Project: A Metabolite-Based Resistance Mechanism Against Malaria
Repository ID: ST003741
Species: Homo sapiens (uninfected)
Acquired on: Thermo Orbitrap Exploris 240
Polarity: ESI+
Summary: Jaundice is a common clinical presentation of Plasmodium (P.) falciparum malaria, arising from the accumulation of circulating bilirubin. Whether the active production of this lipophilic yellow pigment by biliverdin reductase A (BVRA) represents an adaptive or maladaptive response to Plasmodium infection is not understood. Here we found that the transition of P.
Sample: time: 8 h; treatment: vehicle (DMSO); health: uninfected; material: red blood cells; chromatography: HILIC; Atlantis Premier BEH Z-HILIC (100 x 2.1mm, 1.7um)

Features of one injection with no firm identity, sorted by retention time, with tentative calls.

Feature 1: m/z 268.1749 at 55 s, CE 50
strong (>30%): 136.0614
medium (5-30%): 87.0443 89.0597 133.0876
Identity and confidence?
Composition C11H26NO6+; not identified further. A better scan would help confirm this.

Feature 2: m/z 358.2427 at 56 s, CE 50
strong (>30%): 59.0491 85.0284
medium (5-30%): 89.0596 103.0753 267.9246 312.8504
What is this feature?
[M+NH4]+ of C15H32O8; best candidate, uncertain: COCCOCCOCCOCCOCCOCCOCCO. Class: Organooxygen compounds.
Fragment ions: 103.0753: C5H11O2+ | 89.0596: C4H9O2+ | 85.0284: C4H5O2+ | 59.0491: C3H7O+
Chance of each structure for C15H32O8 [M+NH4]+: COCCOCCOCCOCCOCCOCCOCCO, p=0.63 | none of these, p=0.37

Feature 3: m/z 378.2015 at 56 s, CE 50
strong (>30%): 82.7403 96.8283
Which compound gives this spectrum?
Ion formula probably C19H28N3O5+. Another ion of the same compound would help confirm this. Much of the strong signal is not assigned to this ion.

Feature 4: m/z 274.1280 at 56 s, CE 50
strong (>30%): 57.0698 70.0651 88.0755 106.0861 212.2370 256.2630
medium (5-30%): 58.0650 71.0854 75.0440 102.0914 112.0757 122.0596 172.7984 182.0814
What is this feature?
Ion formula probably C12H20NO6+. The spectrum may be mixed.
Fragment ions: 182.0814: C9H12NO3+ loss of C3H8O3 | 122.0596: C7H8NO+ loss of C5H12O5 | 112.0757: C6H10NO+ loss of C6H10O5 | 106.0861: C4H12NO2+ loss of C8H8O4 | 102.0914: C5H12NO+ loss of C7H8O5 | 88.0755: C4H10NO+ loss of C8H10O5 | 75.0440: C3H7O2+ loss of C9H13NO4 | 71.0854: C5H11+ | 70.0651: C4H8N+ | 58.0650: C3H8N+ | 57.0698: C4H9+

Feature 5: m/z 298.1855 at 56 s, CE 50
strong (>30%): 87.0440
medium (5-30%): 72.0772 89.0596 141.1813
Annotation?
Ion formula probably C12H28NO7+.
Fragment ions: 89.0596: C4H9O2+ | 87.0440: C4H7O2+

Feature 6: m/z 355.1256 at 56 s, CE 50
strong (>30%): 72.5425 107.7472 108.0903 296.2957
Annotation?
Ion formula probably C17H20N2NaO5+. Another ion of the same compound would help confirm this. Much of the strong signal is not assigned to this ion.

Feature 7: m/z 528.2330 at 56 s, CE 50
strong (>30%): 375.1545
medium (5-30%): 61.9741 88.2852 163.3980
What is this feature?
Ion formula probably C27H34N3O8+. A better scan would help confirm this.
Fragment ions: 375.1545: C19H23N2O6+ loss of C8H11NO2

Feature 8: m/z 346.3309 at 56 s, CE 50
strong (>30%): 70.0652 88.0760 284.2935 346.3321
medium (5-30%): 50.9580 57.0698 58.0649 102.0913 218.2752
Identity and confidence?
Composition C20H44NO3+; not identified further.
Fragment ions: 346.3321: C20H44NO3+ precursor | 102.0913: C5H12NO+ | 88.0760: C4H10NO+ | 70.0652: C4H8N+ | 58.0649: C3H8N+ | 57.0698: C4H9+

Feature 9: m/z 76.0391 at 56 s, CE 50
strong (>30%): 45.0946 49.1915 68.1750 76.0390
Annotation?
Ion formula probably C2H6NO2+. A better scan would help confirm this. Much of the strong signal is not assigned to this ion.

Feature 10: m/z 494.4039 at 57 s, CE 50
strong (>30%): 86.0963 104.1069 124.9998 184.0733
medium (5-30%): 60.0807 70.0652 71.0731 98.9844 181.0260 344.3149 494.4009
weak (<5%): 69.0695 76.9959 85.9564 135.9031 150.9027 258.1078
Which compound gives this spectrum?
By mass alone: 104.1069 C5H14NO+, 86.0963 C5H12N+, 70.0652 C4H8N+, 60.0807 C3H10N+. No formula scored well. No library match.

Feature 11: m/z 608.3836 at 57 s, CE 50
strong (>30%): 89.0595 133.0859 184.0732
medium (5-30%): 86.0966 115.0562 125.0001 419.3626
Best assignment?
By mass alone: 133.0859 C6H13O3+, 89.0595 C4H9O2+, 86.0966 C5H12N+. No formula scored well. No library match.

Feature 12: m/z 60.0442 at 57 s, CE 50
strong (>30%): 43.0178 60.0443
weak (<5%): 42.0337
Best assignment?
Composition C2H6NO+; not identified further. Class: Carboximidic acids and derivatives. May be an in-source fragment.
Fragment ions: 60.0443: C2H6NO+ precursor | 43.0178: C2H3O+ loss of NH3 | 42.0337: C2H4N+ loss of H2O

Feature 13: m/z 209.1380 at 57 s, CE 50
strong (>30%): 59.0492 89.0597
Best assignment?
Ion C9H21O5+, likely [M+H]+ of C9H20O5; structure open.
Fragment ions: 89.0597: C4H9O2+ loss of C5H12O3 | 59.0492: C3H7O+ loss of C6H14O4
Chance of each structure for C9H20O5 [M+H]+: COCCOCCOCCOCCO, p=0.21 | none of these, p=0.79

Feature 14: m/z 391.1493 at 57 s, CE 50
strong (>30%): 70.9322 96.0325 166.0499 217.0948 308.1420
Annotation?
Ion C19H23N2O7+, likely [M+H]+ of C19H22N2O7; structure open. A better scan would help confirm this.
Fragment ions: 166.0499: C8H8NO3+ | 96.0325: C4H4N2O+•

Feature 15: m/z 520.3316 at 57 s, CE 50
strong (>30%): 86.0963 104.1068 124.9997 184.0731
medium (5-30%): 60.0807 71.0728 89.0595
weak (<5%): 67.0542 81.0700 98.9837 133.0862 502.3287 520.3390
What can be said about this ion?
By mass alone: 104.1068 C5H14NO+, 89.0595 C4H9O2+, 86.0963 C5H12N+, 60.0807 C3H10N+. No formula scored well. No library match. The spectrum may be mixed.

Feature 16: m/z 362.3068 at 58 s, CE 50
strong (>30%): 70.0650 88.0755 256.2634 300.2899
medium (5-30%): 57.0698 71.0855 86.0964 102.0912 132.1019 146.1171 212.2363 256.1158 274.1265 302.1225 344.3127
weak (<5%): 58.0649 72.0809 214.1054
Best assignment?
Ion formula probably C23H40NO2+. The spectrum may be mixed.
Fragment ions: 256.2634: C16H34NO+ loss of C7H6O | 212.2363: C14H30N+ loss of C9H10O2 | 146.1171: C7H16NO2+ | 132.1019: C6H14NO2+ | 102.0912: C5H12NO+ | 88.0755: C4H10NO+ | 86.0964: C5H12N+ | 72.0809: C4H10N+ | 71.0855: C5H11+ | 70.0650: C4H8N+ | 57.0698: C4H9+

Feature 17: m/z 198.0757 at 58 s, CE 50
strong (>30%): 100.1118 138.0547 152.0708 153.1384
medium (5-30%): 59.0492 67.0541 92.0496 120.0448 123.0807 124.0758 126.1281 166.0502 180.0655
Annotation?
Ion C9H12NO4+, likely [M+H]+ of C9H11NO4; structure open.
Fragment ions: 180.0655: C9H10NO3+ loss of H2O | 166.0502: C8H8NO3+ loss of CH4O | 152.0708: C8H10NO2+ loss of CH2O2 | 138.0547: C7H8NO2+ loss of C2H4O2 | 124.0758: C7H10NO+ loss of C2H2O3 | 123.0807: C8H11O+ loss of CHNO3 | 120.0448: C7H6NO+ loss of C2H6O3 | 92.0496: C6H6N+ loss of C3H6O4 | 67.0541: C5H7+ loss of C4H5NO4 | 59.0492: C3H7O+ loss of C6H5NO3

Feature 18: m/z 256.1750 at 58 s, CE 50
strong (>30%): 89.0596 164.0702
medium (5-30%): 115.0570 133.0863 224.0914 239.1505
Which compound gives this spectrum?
Composition C10H26NO6+; not identified further. A better scan would help confirm this.
Fragment ions: 133.0863: C6H13O3+ loss of C4H13NO3 | 89.0596: C4H9O2+ loss of C6H17NO4
Chance of each structure for C10H22O6 [M+NH4]+: pentaethylene glycol, OCCOCCOCCOCCOCCO, p=0.47 | none of these, p=0.53

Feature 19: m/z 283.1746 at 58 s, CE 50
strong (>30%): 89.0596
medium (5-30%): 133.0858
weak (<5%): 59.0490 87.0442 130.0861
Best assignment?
[M+H]+ of C12H26O7, probably Hexaethylene glycol, OCCOCCOCCOCCOCCOCCO. Class: Organooxygen compounds.
Fragment ions: 133.0858: C6H13O3+ (*CCOCCOCCO) | 89.0596: C4H9O2+ (*CCOCCO) | 87.0442: C4H7O2+ loss of C8H20O5
Chance of each structure for C12H26O7 [M+H]+: Hexaethylene glycol, OCCOCCOCCOCCOCCOCCO, p=0.82 | none of these, p=0.18

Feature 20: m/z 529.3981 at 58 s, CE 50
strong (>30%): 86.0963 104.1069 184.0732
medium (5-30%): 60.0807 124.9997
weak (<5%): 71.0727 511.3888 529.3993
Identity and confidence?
Tentative formulas, best first: C32H53N2O4+ (84% of fragment height). If right, neutral C32H52N2O4, [M+H]+. Assuming C32H53N2O4+: fragments: 511.3888 C32H51N2O3+, 104.1069 C5H14NO+, 86.0963 C5H12N+, 60.0807 C3H10N+. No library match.

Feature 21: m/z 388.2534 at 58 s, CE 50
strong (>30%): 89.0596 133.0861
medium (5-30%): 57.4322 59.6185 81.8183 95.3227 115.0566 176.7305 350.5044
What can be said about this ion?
[M+NH4]+ of C16H34O9, probably Octaethylene glycol, OCCOCCOCCOCCOCCOCCOCCOCCO.
Fragment ions: 133.0861: C6H13O3+ (*CCOCCOCCO) | 89.0596: C4H9O2+ (*CCOCCO)
Chance of each structure for C16H34O9 [M+NH4]+: Octaethylene glycol, OCCOCCOCCOCCOCCOCCOCCOCCO, p=0.83 | none of these, p=0.17

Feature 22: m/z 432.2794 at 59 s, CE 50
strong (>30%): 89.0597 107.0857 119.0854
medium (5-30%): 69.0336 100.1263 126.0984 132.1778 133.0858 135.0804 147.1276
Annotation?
Composition C18H42NO10+; not identified further. A better scan would help confirm this. The spectrum may be mixed.
Fragment ions: 135.0804: C9H11O+ | 133.0858: C6H13O3+ | 119.0854: C9H11+ | 107.0857: C8H11+ | 89.0597: C4H9O2+ | 69.0336: C4H5O+

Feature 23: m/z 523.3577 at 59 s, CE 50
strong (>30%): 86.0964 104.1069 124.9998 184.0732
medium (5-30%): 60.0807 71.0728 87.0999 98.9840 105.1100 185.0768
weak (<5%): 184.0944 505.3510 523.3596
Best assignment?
Composition C26H53NO7P+; not identified further. Class: Glycerophospholipids. The selected precursor is its M+1 isotope peak.

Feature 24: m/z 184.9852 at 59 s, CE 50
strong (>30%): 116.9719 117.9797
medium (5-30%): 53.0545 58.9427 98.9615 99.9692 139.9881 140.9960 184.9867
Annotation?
Likely inorganic or metal-containing ion.

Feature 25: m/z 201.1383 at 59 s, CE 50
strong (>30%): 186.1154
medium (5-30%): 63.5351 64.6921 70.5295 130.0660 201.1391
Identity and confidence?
Composition C13H17N2+; not identified further.
Fragment ions: 201.1391: C13H17N2+ precursor | 186.1154: C12H14N2+• | 130.0660: C9H8N+ loss of C4H9N
